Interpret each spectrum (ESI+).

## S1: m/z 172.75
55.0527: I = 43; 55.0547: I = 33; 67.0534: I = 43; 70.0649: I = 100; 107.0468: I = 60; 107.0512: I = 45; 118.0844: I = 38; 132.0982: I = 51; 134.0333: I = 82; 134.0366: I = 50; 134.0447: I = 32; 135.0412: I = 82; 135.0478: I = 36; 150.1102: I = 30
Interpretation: No confident formula. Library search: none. RT = 3.8 min

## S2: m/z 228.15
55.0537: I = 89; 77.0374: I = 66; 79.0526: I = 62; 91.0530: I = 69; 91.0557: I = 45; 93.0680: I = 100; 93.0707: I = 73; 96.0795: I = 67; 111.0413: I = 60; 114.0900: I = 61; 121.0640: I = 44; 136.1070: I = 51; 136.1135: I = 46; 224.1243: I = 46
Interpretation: No confident formula. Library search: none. RT = 3.8 min

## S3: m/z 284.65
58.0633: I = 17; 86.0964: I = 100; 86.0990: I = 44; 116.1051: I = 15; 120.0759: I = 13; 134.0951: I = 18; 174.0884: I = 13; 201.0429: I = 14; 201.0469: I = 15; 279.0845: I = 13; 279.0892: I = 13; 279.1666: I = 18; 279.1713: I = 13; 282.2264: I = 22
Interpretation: No confident formula. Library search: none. RT = 3.8 min

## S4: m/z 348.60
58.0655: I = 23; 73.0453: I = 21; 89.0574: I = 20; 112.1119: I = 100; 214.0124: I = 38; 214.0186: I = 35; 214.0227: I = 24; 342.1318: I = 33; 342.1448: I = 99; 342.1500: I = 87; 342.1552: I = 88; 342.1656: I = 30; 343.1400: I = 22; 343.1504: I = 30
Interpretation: Low-mass fragments fit 112.1119 C7H14N+, 58.0655 C3H8N+. No confident formula. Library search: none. RT = 3.8 min

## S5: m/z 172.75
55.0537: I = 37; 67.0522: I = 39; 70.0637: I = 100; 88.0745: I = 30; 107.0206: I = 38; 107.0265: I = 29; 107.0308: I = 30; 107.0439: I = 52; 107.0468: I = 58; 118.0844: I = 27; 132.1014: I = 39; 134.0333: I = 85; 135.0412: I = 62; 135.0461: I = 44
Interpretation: No confident formula. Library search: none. RT = 3.8 min

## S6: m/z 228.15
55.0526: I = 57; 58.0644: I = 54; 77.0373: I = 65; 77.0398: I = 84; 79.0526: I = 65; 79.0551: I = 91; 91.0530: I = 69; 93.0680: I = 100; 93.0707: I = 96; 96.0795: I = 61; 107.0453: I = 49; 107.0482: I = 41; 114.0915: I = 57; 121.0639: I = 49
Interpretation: No confident formula. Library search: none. RT = 3.8 min

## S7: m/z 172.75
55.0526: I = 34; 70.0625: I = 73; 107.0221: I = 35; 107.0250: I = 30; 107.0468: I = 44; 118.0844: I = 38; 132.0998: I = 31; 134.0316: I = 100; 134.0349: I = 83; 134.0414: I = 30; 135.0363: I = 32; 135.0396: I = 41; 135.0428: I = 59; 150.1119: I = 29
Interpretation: No confident formula. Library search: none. RT = 3.8 min

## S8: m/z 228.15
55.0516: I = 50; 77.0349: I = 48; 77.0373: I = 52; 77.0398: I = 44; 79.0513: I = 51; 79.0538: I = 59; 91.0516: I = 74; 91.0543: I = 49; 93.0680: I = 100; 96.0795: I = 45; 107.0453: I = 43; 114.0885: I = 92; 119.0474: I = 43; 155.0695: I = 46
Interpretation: Low-mass fragments fit 91.0543 C7H7+, 79.0538 C6H7+. Commonly read as 91.0543 (benzyl or tropylium), though other structures fit. No confident formula. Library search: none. RT = 3.8 min

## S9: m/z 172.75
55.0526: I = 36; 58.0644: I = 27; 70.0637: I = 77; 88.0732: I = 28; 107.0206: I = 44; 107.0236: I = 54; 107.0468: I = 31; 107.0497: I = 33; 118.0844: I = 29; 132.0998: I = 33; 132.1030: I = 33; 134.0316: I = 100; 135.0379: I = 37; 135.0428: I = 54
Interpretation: No confident formula. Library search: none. RT = 3.8 min

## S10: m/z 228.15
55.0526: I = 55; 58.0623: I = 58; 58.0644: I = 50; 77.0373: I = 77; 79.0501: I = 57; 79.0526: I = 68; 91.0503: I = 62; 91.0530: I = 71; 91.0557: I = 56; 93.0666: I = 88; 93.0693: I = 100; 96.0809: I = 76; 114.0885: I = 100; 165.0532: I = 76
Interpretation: Low-mass fragments fit 96.0809 C6H10N+. No confident formula. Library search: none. RT = 3.8 min

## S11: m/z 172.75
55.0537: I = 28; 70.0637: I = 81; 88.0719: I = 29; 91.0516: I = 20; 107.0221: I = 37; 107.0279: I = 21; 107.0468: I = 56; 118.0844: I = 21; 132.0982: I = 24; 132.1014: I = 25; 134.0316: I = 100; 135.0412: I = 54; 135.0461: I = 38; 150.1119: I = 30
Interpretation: No confident formula. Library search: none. RT = 3.8 min

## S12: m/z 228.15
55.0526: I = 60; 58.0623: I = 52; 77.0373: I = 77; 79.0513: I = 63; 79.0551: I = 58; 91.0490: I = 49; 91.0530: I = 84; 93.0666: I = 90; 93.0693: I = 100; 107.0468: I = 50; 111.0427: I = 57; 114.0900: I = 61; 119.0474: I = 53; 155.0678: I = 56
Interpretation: No confident formula. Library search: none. RT = 3.8 min

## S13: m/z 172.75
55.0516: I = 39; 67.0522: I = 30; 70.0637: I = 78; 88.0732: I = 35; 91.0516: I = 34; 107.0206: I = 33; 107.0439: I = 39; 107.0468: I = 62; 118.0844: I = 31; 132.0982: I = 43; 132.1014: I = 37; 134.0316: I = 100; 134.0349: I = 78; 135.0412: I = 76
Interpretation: No confident formula. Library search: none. RT = 3.8 min

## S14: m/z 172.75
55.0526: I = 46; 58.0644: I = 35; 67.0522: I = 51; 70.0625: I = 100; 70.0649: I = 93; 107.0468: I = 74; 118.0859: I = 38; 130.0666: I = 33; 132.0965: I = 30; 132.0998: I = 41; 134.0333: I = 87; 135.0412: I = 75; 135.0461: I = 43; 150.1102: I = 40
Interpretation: No confident formula. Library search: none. RT = 3.8 min

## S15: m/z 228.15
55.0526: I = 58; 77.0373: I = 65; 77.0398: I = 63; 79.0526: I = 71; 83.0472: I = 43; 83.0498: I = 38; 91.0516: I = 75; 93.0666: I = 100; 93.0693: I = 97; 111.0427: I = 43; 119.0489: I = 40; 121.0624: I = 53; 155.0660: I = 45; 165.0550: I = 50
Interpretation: No confident formula. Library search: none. RT = 3.8 min

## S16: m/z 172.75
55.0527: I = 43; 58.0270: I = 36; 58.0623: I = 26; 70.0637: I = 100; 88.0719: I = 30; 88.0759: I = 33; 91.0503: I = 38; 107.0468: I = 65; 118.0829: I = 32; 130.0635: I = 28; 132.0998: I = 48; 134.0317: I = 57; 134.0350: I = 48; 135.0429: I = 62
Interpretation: No confident formula. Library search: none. RT = 3.9 min

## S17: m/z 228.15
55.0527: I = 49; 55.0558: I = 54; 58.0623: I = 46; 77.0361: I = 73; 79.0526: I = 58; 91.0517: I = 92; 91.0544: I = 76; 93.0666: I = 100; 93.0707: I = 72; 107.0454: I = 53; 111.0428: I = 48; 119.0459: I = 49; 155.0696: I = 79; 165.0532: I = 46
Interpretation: Low-mass fragments fit 91.0544 C7H7+. Commonly read as 91.0544 (benzyl or tropylium), though other structures fit. No confident formula. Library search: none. RT = 3.9 min

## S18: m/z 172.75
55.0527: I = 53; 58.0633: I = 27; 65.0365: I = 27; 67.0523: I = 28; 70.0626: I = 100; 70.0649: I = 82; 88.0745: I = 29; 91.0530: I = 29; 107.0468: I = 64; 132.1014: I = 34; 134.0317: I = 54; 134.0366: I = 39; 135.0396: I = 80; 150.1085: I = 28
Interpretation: No confident formula. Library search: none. RT = 3.9 min

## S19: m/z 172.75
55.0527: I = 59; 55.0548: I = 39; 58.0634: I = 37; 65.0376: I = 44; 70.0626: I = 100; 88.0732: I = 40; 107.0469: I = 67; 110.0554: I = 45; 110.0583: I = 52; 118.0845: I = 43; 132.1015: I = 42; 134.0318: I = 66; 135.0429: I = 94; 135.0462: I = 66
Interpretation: No confident formula. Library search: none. RT = 3.9 min

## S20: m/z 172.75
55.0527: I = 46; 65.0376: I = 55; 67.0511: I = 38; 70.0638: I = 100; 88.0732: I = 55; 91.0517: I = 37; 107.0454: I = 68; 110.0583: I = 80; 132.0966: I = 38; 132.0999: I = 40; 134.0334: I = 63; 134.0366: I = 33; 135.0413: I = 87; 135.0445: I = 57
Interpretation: No confident formula. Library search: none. RT = 3.9 min

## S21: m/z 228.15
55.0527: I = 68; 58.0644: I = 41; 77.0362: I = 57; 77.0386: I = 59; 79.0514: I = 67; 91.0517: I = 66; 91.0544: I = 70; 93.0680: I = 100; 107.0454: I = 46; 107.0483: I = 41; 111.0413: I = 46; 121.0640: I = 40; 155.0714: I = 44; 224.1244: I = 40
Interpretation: Low-mass fragments fit 91.0544 C7H7+, 77.0386 C6H5+. Commonly read as 91.0544 (benzyl or tropylium), though other structures fit. No confident formula. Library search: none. RT = 3.9 min

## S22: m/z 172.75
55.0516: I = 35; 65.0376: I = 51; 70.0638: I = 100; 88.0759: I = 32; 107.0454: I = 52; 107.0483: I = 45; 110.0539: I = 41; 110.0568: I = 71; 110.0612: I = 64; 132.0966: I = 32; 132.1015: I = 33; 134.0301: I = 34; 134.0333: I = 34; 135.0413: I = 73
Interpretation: No confident formula. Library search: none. RT = 3.9 min

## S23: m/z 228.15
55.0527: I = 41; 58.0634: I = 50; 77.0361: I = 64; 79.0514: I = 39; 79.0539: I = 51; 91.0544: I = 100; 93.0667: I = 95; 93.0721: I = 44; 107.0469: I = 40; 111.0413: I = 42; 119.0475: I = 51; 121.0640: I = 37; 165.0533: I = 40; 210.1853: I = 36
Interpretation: Low-mass fragments fit 91.0544 C7H7+, 79.0539 C6H7+. Commonly read as 91.0544 (benzyl or tropylium), though other structures fit. No confident formula. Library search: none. RT = 3.9 min

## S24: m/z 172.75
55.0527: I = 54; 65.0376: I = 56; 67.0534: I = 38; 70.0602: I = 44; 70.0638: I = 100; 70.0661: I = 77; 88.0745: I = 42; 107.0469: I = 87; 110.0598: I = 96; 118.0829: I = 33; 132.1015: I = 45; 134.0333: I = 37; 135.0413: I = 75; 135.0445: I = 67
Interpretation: No confident formula. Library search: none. RT = 3.9 min

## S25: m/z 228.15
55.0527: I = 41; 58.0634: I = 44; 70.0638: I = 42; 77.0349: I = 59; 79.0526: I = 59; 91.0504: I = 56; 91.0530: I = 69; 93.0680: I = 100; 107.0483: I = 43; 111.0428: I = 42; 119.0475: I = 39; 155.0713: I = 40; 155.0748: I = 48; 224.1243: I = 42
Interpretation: No confident formula. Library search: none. RT = 3.9 min

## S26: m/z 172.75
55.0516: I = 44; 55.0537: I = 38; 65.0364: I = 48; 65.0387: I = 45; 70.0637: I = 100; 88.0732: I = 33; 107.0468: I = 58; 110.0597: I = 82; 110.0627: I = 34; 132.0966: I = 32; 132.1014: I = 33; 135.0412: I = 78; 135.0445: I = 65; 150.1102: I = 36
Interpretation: No confident formula. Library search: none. RT = 3.9 min

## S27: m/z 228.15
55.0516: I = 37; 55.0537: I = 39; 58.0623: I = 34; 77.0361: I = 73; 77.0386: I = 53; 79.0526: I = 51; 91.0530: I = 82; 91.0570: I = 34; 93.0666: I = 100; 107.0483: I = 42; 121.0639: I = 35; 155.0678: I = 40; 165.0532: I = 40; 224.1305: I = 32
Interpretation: Low-mass fragments fit 77.0386 C6H5+. No confident formula. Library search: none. RT = 3.9 min

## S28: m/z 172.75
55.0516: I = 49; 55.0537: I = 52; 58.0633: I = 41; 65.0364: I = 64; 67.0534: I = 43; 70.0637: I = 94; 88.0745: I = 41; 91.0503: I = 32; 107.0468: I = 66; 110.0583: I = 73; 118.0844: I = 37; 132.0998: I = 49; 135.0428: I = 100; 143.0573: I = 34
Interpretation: No confident formula. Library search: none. RT = 3.9 min

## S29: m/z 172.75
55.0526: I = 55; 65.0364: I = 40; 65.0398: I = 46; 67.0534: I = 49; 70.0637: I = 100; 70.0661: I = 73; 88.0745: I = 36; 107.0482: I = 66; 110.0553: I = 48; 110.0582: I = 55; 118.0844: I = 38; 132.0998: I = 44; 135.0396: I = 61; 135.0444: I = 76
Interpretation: No confident formula. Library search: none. RT = 3.9 min

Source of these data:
Species named by the depositors: Water
Run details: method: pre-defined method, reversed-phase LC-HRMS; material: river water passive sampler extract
